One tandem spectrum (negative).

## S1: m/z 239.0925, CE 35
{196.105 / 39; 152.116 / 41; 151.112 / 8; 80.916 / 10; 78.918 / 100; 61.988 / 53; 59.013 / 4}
Composition C12H15O5-; not identified further. Much of the strong signal is not assigned to this ion. Observed at 2.6 min.

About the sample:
Sample origin: Homo sapiens
MS platform: Thermo Orbitrap Fusion Lumos Tribrid
Preparation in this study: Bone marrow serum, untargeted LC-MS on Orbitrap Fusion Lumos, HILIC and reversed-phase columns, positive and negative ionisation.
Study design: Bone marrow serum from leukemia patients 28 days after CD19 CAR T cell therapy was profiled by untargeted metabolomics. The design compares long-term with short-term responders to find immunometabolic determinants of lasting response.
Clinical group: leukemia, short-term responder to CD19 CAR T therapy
Method: HILIC negative
Time: day 28 after CAR T infusion
Material: bone marrow serum
Treatment: CD19 CAR T cell therapy
Title: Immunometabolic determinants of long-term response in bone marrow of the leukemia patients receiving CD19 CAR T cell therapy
